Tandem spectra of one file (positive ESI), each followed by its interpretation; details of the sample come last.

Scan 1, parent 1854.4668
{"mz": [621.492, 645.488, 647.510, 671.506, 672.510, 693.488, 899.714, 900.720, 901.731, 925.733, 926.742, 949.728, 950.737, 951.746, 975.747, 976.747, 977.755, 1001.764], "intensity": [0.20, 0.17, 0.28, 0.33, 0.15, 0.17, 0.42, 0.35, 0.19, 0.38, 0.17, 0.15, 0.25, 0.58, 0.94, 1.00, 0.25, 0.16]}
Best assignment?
Ion formula probably C122H197O12+. Another ion of the same compound would help confirm this. Much of the strong signal is not assigned to this ion. RT = 19.8 min CE 27.5.

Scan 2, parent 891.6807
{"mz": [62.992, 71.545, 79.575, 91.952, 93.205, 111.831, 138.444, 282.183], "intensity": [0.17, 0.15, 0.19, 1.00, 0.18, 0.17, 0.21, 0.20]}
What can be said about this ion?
Ion formula probably C55H96KO6+. Another ion of the same compound would help confirm this. Much of the strong signal is not assigned to this ion. RT = 19.8 min CE 27.5.

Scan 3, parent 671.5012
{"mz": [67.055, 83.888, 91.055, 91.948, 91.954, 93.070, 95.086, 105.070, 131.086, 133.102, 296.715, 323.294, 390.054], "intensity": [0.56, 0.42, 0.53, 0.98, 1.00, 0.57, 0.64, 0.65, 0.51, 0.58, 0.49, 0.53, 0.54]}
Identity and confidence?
Composition C43H68NaO4+; not identified further. Another ion of the same compound would help confirm this. Estimated probability 0.93. RT = 19.8 min CE 27.5.

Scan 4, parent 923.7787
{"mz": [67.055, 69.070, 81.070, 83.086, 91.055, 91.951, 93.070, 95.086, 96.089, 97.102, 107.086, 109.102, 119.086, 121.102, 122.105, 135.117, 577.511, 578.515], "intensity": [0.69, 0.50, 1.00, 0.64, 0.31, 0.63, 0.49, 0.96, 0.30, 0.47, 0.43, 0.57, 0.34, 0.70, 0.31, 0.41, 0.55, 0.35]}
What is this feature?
Small ions: 121.102 C9H13+, 95.086 C7H11+, 83.086 C6H11+, 81.070 C6H9+, 67.055 C5H7+. RT = 19.9 min CE 27.5.

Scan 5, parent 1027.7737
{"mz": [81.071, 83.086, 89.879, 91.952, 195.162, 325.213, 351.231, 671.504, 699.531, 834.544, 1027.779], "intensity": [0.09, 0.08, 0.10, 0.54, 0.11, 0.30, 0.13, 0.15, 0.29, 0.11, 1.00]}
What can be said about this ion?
Composition C67H104NaO6+; not identified further. Another ion of the same compound would help confirm this. Estimated probability 0.97. RT = 19.9 min CE 27.5.

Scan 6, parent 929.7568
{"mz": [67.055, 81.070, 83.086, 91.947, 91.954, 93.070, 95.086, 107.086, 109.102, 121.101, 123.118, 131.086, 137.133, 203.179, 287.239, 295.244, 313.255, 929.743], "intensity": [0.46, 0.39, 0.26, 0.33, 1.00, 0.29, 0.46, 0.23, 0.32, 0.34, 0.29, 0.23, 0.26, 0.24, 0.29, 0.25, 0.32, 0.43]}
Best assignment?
Ion formula probably C59H102NaO6+. This spectrum alone may not be enough to confirm it. Estimated probability 0.67. RT = 19.9 min CE 27.5.

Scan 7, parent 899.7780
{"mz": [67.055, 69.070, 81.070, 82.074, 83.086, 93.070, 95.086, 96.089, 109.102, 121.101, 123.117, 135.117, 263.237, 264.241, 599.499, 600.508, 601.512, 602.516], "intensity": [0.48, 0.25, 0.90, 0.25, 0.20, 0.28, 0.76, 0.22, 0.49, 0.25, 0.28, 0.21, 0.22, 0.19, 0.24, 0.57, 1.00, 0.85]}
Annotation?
Ion formula probably C56H103N2O6+. Another ion of the same compound would help confirm this. Estimated probability 0.74. RT = 19.9 min CE 27.5.

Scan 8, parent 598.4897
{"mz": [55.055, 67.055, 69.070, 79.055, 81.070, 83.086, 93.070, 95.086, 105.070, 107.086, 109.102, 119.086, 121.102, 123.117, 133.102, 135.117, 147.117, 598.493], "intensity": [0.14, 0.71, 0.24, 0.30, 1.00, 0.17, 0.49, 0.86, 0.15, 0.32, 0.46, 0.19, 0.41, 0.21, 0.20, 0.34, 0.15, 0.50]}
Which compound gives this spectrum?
Ion formula probably C39H65O4+. RT = 19.9 min CE 27.5.

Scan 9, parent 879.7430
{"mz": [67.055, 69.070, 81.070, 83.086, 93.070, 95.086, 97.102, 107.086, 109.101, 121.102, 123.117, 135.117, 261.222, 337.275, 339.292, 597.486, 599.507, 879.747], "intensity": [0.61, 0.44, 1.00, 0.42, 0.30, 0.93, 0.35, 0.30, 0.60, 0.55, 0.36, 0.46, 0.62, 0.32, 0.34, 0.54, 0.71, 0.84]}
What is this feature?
Fragments: 599.507 C39H67O4+, 95.086 C7H11+, 81.070 C6H9+. Ion formula probably C57H99O6+. RT = 20.0 min CE 27.5.

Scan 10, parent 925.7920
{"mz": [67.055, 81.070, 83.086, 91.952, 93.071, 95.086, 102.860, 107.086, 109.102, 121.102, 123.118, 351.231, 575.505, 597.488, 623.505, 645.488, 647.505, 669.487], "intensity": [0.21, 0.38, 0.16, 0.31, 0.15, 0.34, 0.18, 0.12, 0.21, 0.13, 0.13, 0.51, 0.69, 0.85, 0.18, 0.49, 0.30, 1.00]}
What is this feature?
Composition C58H105N2O6+; not identified further. Another ion of the same compound would help confirm this. Estimated probability 0.98. The spectrum may be mixed. RT = 20.0 min CE 27.5.

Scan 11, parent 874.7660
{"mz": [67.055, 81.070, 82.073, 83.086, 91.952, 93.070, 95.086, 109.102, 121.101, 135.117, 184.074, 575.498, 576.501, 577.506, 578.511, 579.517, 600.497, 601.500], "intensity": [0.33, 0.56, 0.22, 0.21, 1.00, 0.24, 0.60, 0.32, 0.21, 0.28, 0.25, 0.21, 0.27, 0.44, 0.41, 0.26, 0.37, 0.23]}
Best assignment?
Ion formula probably C58H100NO4+. Another ion of the same compound would help confirm this. Estimated probability 0.85. RT = 20.0 min CE 27.5.

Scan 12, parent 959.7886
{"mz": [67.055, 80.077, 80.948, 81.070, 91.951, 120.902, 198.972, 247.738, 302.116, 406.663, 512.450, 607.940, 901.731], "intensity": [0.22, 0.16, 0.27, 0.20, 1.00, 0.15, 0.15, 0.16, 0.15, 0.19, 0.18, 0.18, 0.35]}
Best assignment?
Ion formula probably C62H104NO6+. What was isolated is the M+1 isotope of that ion. RT = 20.1 min CE 27.5.

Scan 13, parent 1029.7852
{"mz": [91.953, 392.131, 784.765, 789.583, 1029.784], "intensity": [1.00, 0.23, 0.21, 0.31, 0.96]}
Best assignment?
Ion formula probably C67H106NaO6+. Another ion of the same compound would help confirm this. RT = 20.1 min CE 27.5.

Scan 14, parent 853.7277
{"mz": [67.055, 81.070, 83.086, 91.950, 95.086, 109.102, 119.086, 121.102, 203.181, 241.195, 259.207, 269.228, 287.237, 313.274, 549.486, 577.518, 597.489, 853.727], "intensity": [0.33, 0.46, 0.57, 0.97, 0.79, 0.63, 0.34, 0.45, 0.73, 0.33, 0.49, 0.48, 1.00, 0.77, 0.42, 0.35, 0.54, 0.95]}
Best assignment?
Fragment formulas: 313.274 C19H37O3+, 287.237 C20H31O+, 203.181 C15H23+, 109.102 C8H13+, 95.086 C7H11+, 83.086 C6H11+. Ion formula probably C55H97O6+. RT = 20.2 min CE 27.5.

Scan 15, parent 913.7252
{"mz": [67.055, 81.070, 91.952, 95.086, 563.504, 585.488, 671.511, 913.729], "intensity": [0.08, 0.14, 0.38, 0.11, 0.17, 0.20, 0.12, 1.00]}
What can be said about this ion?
Composition C58H98NaO6+; not identified further. Likely class: Glycerolipids. Another ion of the same compound would help confirm this. Estimated probability 0.93. RT = 20.2 min CE 27.5.

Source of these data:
Species: Mus musculus
Instrument: Thermo Q Exactive Orbitrap
Sample metadata: medium: control diet; material: blood plasma; treatment: dimethyl fumarate; sample source: Plasma; chromatography: Reversed phase; Thermo Acclaim C30 (150 x 2.1mm,3um); diet: ctrl
Title: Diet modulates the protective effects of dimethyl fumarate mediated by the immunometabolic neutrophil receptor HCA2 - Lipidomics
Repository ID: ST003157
